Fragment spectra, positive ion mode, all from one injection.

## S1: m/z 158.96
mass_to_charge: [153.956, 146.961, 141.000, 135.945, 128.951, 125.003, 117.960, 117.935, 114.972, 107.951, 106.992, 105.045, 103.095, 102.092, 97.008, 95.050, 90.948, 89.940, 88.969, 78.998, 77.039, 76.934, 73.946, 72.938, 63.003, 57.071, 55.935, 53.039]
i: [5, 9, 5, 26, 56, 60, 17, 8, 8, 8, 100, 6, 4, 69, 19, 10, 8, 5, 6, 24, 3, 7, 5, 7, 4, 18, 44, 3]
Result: Probably not a sample metabolite as such: calcium adduct ion, CaC4H2NO2Na+. Retention 3.9 min.

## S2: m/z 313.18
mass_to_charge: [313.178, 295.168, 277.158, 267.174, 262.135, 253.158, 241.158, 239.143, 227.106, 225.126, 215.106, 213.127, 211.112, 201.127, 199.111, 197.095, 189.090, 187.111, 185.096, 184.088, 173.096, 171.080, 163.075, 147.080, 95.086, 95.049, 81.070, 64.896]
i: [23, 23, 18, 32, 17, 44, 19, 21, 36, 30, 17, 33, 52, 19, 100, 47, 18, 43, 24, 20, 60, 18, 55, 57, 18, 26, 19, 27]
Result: Small ions: 147.080 C10H11O+, 95.086 C7H11+, 95.049 C6H7O+, 81.070 C6H9+. Retention 3.7 min.

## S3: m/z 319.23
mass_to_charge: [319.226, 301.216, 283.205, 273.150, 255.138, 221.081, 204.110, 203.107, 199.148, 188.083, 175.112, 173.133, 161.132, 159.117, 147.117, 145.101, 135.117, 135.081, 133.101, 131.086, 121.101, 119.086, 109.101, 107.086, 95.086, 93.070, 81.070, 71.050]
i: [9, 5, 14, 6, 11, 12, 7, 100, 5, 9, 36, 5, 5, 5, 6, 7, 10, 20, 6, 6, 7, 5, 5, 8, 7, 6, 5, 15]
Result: Small ions: 119.086 C9H11+, 107.086 C8H11+, 95.086 C7H11+, 93.070 C7H9+, 71.050 C4H7O+. Retention 3.9 min.

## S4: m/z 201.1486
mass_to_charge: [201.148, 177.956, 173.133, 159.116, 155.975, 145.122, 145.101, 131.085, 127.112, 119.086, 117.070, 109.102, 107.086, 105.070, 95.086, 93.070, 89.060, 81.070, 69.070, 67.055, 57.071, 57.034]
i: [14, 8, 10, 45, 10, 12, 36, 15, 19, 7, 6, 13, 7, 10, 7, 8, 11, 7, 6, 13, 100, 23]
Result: Small ions: 145.122 C8H17O2+, 127.112 C8H15O+, 109.102 C8H13+, 95.086 C7H11+, 89.060 C4H9O2+, 81.070 C6H9+, 69.070 C5H9+, 67.055 C5H7+. Retention 3.8 min.

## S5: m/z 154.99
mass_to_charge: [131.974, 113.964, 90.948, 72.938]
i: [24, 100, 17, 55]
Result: Likely inorganic or metal-containing ion. Retention 3.9 min.

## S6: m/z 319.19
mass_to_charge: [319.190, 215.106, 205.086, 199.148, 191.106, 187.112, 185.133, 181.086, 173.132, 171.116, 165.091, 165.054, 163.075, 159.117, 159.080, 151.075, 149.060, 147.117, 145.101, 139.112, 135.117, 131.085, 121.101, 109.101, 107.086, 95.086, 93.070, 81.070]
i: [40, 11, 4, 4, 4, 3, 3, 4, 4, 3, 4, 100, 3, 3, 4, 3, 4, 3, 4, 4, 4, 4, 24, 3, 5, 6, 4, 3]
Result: Small ions: 95.086 C7H11+. Retention 3.8 min.

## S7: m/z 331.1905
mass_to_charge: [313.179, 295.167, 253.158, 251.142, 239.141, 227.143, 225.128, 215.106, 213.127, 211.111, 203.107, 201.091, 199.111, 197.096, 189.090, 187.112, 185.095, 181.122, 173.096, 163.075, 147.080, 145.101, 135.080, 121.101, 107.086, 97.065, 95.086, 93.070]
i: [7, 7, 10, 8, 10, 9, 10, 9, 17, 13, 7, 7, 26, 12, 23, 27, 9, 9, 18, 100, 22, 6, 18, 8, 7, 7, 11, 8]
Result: Small ions: 147.080 C10H11O+, 107.086 C8H11+, 97.065 C6H9O+, 95.086 C7H11+, 93.070 C7H9+. Retention 3.7 min.

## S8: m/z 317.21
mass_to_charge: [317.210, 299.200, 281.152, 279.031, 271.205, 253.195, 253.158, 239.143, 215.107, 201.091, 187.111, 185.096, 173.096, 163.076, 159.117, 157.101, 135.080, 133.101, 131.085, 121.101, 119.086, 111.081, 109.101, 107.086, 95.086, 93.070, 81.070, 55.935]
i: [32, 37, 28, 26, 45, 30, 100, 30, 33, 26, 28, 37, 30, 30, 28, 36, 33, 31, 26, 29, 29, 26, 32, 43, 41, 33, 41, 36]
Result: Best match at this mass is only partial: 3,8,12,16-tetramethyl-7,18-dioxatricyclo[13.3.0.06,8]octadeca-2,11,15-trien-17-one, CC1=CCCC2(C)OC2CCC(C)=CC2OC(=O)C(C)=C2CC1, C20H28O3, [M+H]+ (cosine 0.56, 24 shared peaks). Small ions: 159.117 C12H15+, 157.101 C12H13+, 135.080 C9H11O+, 131.085 C10H11+, 119.086 C9H11+, 111.081 C7H11O+, 109.101 C8H13+, 107.086 C8H11+, 95.086 C7H11+, 93.070 C7H9+, 81.070 C6H9+. Retention 3.8 min.

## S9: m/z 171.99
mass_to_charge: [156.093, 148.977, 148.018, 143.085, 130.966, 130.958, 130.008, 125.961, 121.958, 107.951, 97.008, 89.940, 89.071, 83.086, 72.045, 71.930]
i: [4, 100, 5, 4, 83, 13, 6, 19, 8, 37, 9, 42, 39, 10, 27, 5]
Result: Likely inorganic or metal-containing ion. Retention 3.7 min.

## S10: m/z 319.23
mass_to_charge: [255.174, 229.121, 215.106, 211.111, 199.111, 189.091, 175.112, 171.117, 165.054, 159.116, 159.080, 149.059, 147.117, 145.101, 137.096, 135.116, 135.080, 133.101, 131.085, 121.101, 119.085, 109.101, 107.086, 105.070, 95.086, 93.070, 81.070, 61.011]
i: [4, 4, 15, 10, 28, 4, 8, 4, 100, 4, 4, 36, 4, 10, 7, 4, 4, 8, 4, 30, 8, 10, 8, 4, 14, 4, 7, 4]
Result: Small ions: 119.085 C9H11+, 109.101 C8H13+, 107.086 C8H11+, 95.086 C7H11+, 81.070 C6H9+. Retention 3.8 min.

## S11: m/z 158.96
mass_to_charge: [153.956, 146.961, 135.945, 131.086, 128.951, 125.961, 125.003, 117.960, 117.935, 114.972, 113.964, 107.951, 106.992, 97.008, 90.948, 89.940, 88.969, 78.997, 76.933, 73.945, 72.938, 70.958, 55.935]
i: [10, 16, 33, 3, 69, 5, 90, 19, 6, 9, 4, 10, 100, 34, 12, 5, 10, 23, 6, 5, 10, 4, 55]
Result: Likely inorganic or metal-containing ion. Retention 3.7 min.

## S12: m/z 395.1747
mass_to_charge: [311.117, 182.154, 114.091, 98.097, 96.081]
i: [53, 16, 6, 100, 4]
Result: Small ions: 114.091 C6H12NO+, 98.097 C6H12N+. Retention 3.8 min.

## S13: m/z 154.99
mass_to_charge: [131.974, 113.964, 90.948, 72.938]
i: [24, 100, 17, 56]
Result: Likely inorganic or metal-containing ion. Retention 3.8 min.

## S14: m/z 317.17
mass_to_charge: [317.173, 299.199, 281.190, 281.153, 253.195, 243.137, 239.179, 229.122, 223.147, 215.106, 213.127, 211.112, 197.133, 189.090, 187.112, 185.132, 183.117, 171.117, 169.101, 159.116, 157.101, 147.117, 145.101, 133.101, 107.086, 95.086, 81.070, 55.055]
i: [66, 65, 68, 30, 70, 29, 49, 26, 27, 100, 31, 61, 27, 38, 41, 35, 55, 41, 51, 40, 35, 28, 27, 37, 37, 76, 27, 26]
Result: Probably not a sample metabolite as such: calcium adduct ion, CaC14H31NO2S+. Retention 3.7 min.

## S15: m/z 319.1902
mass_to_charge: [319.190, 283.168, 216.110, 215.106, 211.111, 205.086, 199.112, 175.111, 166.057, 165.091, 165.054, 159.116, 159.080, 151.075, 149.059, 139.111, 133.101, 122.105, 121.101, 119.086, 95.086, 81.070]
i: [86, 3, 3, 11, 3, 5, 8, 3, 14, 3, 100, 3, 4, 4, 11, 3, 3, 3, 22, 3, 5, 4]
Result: Small ions: 95.086 C7H11+. Retention 3.8 min.

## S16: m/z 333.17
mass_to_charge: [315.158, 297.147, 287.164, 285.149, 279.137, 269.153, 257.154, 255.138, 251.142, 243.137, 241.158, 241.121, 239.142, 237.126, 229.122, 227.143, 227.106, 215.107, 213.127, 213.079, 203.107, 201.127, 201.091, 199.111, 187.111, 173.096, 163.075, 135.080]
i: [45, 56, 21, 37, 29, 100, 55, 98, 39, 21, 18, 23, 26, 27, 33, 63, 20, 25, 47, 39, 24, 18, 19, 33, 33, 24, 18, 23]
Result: No annotation. Retention 3.7 min.

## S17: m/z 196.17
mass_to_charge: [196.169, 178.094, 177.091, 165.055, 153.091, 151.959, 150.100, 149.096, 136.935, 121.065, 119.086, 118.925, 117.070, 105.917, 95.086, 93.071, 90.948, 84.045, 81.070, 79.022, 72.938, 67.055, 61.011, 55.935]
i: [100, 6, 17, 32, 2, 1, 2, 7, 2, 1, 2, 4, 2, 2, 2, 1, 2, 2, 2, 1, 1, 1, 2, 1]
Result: Small ions: 95.086 C7H11+, 84.045 C4H6NO+, 81.070 C6H9+. Retention 3.9 min.

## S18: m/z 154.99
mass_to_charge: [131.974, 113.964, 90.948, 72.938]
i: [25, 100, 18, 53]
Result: Likely inorganic or metal-containing ion. Retention 3.8 min.

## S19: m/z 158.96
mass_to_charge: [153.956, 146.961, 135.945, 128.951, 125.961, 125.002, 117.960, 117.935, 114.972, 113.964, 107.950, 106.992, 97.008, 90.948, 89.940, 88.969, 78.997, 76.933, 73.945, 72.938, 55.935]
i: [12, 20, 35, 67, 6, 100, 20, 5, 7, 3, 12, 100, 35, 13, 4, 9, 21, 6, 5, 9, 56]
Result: Likely inorganic or metal-containing ion. Retention 3.8 min.

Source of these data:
Species: Euphorbiaceae
MS platform: Q-Exactive Plus
Preparation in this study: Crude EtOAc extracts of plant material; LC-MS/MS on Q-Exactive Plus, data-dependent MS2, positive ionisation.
Setting: New Caledonia
Extract: ethyl acetate
Material: plant crude extract
Method: Q-Exactive Plus, ddMS2, positive mode
Project: New Caledonian Euphorbiaceae part2
